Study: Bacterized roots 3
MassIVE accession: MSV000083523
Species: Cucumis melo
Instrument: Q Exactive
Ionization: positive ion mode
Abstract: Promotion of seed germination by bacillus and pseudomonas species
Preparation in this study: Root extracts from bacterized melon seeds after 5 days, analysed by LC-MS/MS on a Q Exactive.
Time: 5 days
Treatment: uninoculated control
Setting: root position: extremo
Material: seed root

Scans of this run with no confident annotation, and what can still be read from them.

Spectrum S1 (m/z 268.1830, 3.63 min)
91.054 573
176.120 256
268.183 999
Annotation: Ion C16H27ClN+, likely [M+H]+ of C16H26ClN; structure open. Likely class: Benzene and substituted derivatives.
Annotated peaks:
- m/z 91.054 C7H7+ loss of C9H20ClN
- m/z 176.120 C9H19ClN+ loss of C7H8
- m/z 268.183 precursor
Structure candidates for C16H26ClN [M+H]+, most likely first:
- 35% N-benzyl-N-(2-chloroethyl)heptan-1-amine, CCCCCCCN(CCCl)Cc1ccccc1
- 3% N-benzyl-6-chloro-N-propan-2-ylhexan-1-amine, CC(C)N(CCCCCCCl)Cc1ccccc1
- 62% none of these

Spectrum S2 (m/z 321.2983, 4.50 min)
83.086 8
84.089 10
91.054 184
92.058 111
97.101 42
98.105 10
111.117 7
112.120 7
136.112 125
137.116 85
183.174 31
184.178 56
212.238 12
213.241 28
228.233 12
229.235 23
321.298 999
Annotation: Low-mass fragments fit 97.101 C7H13+, 91.054 C7H7+. Commonly read as 91.054 (benzyl or tropylium), though other structures fit. No formula scored well. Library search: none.

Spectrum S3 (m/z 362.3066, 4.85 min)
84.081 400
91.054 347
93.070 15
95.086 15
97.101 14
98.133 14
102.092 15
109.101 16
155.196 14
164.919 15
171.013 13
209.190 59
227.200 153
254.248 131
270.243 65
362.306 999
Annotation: Ion C23H40NO2+, likely [M]+ of C23H40NO2; structure open. Likely class: Benzene and substituted derivatives.
Annotated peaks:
- m/z 84.081 C5H10N+
- m/z 91.054 C7H7+
- m/z 109.101 C8H13+
- m/z 209.190 C14H25O+ loss of C9H15NO
- m/z 227.200 C14H27O2+ loss of C9H13N
- m/z 254.248 C16H32NO+ loss of C7H8O
- m/z 270.243 C16H32NO2+ loss of C7H8
- m/z 362.306 precursor

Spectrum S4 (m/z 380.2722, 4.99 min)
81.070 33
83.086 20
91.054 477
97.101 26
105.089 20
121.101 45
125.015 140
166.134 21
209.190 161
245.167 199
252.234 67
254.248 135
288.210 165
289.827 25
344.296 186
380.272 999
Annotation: Mass differences fit HCl to 344.296. Low-mass fragments fit 121.101 C9H13+, 97.101 C7H13+, 91.054 C7H7+, 81.070 C6H9+. Commonly read as 91.054 (benzyl or tropylium), though other structures fit. No formula scored well. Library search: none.

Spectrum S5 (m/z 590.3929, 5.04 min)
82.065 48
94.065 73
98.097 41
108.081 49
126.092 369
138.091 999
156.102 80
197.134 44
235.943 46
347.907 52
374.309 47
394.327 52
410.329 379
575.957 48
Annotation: Mass differences fit C6H12O6 to 410.329. Low-mass fragments fit 156.102 C8H14NO2+, 138.091 C8H12NO+, 126.092 C7H12NO+, 94.065 C6H8N+. No formula scored well. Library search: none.

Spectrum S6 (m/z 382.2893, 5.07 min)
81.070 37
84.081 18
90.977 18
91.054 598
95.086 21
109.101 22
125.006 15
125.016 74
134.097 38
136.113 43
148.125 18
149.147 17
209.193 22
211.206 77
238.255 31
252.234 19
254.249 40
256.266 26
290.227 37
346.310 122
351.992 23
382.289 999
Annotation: Low-mass fragments fit 136.113 C9H14N+, 134.097 C9H12N+, 91.054 C7H7+, 81.070 C6H9+. Commonly read as 91.054 (benzyl or tropylium), though other structures fit. No formula scored well. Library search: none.

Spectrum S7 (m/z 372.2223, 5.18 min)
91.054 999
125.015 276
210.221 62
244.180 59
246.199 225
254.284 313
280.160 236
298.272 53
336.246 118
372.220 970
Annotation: Mass differences fit HCl to 336.246. Low-mass fragments fit 91.054 C7H7+. Commonly read as 91.054 (benzyl or tropylium), though other structures fit. No formula scored well. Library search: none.

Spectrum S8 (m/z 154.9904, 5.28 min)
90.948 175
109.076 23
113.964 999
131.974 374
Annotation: Reads as inorganic or metal-containing ion.

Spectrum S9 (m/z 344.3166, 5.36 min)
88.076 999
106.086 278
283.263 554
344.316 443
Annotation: [M+H]+ of C20H41NO3; a weak lead is N,N-bis(2-hydroxyethyl)hexadecanamide, CCCCCCCCCCCCCCCC(=O)N(CCO)CCO or something close to it.
Annotated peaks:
- m/z 88.076 C4H10NO+
- m/z 106.086 C4H12NO2+
- m/z 283.263 C18H35O2+ loss of C2H7NO
- m/z 344.316 precursor
Structure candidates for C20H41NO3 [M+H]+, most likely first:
- 65% N,N-bis(2-hydroxyethyl)hexadecanamide, CCCCCCCCCCCCCCCC(=O)N(CCO)CCO
- 4% 2-(2-hydroxyethylamino)ethyl hexadecanoate, CCCCCCCCCCCCCCCC(=O)OCCNCCO (in silico)
- 31% none of these

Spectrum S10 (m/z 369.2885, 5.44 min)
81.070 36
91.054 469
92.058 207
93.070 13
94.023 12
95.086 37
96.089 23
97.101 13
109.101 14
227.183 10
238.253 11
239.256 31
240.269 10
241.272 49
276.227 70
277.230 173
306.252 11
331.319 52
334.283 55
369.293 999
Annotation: Low-mass fragments fit 95.086 C7H11+, 91.054 C7H7+, 81.070 C6H9+. Commonly read as 91.054 (benzyl or tropylium), though other structures fit. No formula scored well. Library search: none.

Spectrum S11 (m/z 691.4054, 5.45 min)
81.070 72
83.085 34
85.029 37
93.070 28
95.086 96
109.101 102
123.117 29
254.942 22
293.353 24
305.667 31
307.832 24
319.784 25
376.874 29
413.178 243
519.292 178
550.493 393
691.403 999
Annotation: Tentative composition C36H60NaO11+.
Annotated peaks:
- m/z 81.070 C6H9+
- m/z 83.085 C6H11+
- m/z 85.029 C4H5O2+
- m/z 93.070 C7H9+
- m/z 95.086 C7H11+
- m/z 109.101 C8H13+
- m/z 123.117 C9H15+
- m/z 413.178 C18H30NaO9+
- m/z 519.292 C27H44NaO8+ loss of C9H16O3
- m/z 691.403 precursor

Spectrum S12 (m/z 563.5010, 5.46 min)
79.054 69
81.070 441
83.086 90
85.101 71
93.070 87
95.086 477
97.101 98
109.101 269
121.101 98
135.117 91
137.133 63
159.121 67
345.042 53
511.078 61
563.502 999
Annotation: Low-mass fragments fit 137.133 C10H17+, 135.117 C10H15+, 121.101 C9H13+, 109.101 C8H13+, 97.101 C7H13+, 95.086 C7H11+, 93.070 C7H9+, 85.101 C6H13+, 83.086 C6H11+, 81.070 C6H9+, 79.054 C6H7+. Candidate ion formulas, none certain: C31H67N2O6+ (score 0.22, explains 85%). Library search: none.

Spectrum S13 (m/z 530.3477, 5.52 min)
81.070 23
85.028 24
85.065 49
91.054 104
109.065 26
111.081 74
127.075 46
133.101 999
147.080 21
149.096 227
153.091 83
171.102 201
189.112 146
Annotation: Ion C31H48NO6+, likely [M+NH4]+ of C31H44O6; structure open.
Annotated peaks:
- m/z 85.065 C5H9O+
- m/z 91.054 C7H7+
- m/z 111.081 C7H11O+
- m/z 127.075 C7H11O2+
- m/z 133.101 C10H13+
- m/z 149.096 C10H13O+
- m/z 153.091 C9H13O2+
- m/z 171.102 C9H15O3+
- m/z 189.112 C9H17O4+

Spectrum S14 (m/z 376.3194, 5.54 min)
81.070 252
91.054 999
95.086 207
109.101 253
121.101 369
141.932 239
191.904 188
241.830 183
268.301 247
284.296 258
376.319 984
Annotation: Tentative composition C22H43NNaO2+. This ion alone may not settle the call.
Annotated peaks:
- m/z 81.070 C6H9+
- m/z 91.054 C7H7+
- m/z 95.086 C7H11+
- m/z 109.101 C8H13+
- m/z 121.101 C9H13+
- m/z 376.319 precursor

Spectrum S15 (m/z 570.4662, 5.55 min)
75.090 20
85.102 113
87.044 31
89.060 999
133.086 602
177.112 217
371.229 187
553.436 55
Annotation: Low-mass fragments fit 133.086 C6H13O3+, 89.060 C4H9O2+, 85.102 C6H13+. Commonly read as 133.086 (polyethylene glycol unit), 89.060 (polyethylene glycol unit), though other structures fit. No formula scored well. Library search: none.

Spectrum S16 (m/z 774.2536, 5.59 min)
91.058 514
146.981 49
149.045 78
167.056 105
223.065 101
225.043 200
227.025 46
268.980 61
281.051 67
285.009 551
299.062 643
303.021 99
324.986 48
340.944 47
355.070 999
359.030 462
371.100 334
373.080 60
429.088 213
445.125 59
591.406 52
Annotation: Reads as siloxane background ion.

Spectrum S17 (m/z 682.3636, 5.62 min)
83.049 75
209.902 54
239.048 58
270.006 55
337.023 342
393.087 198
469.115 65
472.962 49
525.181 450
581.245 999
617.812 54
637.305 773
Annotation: Mass differences fit C2H7N to 637.305. Low-mass fragments fit 83.049 C5H7O+. Candidate ion formulas, none certain: C35H58NO8P2+ (score 0.22, explains 82%). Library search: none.

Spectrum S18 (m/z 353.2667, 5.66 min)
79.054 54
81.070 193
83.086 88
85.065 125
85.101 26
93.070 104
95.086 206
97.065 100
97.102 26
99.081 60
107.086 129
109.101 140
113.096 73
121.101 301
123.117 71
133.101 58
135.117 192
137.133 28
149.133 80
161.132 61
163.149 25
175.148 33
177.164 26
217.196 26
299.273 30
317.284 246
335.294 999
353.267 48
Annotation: Low-mass fragments fit 161.132 C12H17+, 149.133 C11H17+, 135.117 C10H15+, 133.101 C10H13+, 123.117 C9H15+, 121.101 C9H13+, 113.096 C7H13O+, 109.101 C8H13+, 107.086 C8H11+, 99.081 C6H11O+, 97.065 C6H9O+, 95.086 C7H11+, 93.070 C7H9+, 85.065 C5H9O+, 83.086 C6H11+, 81.070 C6H9+, 79.054 C6H7+. No formula scored well. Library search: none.

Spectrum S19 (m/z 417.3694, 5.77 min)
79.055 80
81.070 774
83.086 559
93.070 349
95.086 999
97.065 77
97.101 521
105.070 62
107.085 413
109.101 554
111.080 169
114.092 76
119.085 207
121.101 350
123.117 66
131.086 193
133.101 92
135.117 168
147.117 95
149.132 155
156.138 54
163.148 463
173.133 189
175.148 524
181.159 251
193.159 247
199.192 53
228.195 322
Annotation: Candidate ion formulas, none certain: C23H49N2O4+ (score 0.73, explains 100%). If C23H49N2O4+: fragment formulas: 228.195 C13H26NO2+, 193.159 C13H21O+, 181.159 C12H21O+, 175.148 C13H19+, 173.133 C13H17+, 163.148 C12H19+, 156.138 C9H18NO+, 149.132 C11H17+, 147.117 C11H15+, 135.117 C10H15+, 133.101 C10H13+, 131.086 C10H11+, 123.117 C9H15+, 121.101 C9H13+, 119.085 C9H11+, 114.092 C6H12NO+, 111.080 C7H11O+, 109.101 C8H13+, 107.085 C8H11+, 105.070 C8H9+, 97.101 C7H13+, 97.065 C6H9O+, 95.086 C7H11+, 93.070 C7H9+, 83.086 C6H11+, 81.070 C6H9+, 79.055 C6H7+. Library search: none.
